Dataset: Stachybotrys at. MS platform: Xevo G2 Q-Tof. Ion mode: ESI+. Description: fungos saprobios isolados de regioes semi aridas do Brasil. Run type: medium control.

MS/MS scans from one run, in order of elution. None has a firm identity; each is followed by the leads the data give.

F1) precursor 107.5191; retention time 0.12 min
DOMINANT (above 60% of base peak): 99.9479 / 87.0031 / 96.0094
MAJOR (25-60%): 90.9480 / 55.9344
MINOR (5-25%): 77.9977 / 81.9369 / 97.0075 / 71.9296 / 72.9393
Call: No confident match or formula.

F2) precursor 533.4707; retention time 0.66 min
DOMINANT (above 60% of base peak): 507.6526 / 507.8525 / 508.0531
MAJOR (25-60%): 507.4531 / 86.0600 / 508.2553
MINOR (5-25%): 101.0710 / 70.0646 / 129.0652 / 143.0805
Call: By mass alone: 143.0805 C6H11N2O2+, 129.0652 C5H9N2O2+, 101.0710 C4H9N2O+, 86.0600 C4H8NO+, 70.0646 C4H8N+. Possible markers: 70.0646 (proline immonium).

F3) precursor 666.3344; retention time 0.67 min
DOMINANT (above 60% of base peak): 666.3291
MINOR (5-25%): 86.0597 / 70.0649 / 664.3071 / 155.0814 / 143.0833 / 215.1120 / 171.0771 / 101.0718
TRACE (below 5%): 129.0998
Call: By mass alone: 86.0597 C4H8NO+, 70.0649 C4H8N+. Possible markers: 70.0649 (proline immonium).

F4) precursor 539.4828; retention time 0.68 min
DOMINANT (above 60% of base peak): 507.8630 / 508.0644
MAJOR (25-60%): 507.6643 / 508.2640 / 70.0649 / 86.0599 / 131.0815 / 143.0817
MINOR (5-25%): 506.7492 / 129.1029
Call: By mass alone: 86.0599 C4H8NO+, 70.0649 C4H8N+. Possible markers: 70.0649 (proline immonium).

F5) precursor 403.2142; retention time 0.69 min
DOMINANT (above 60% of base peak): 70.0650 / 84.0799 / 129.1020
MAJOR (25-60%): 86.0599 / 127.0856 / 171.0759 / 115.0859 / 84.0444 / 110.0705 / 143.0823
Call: By mass alone: 115.0859 C5H11N2O+, 110.0705 C5H8N3+, 86.0599 C4H8NO+, 84.0799 C5H10N+, 84.0444 C4H6NO+, 70.0650 C4H8N+. Possible markers: 110.0705 (histidine immonium), 84.0799 (lysine or pipecolate immonium), 84.0444 (glutamate or glutamine fragment).

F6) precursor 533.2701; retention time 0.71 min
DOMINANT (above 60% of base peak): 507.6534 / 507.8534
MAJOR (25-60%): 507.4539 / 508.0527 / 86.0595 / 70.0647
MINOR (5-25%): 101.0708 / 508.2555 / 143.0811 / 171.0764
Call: By mass alone: 101.0708 C4H9N2O+, 86.0595 C4H8NO+, 70.0647 C4H8N+. Possible markers: 70.0647 (proline immonium).

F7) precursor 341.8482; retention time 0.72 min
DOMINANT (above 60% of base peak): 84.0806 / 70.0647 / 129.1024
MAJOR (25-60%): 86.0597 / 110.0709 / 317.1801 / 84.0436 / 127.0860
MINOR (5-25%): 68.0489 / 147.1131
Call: By mass alone: 129.1024 C6H13N2O+, 86.0597 C4H8NO+, 84.0806 C5H10N+, 84.0436 C4H6NO+, 70.0647 C4H8N+, 68.0489 C4H6N+. Possible markers: 84.0806 (lysine or pipecolate immonium), 84.0436 (glutamate or glutamine fragment), 70.0647 (proline immonium).

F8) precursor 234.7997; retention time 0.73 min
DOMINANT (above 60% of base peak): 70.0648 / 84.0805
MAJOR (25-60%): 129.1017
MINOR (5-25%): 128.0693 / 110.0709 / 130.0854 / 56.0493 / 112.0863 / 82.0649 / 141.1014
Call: No confident match or formula.
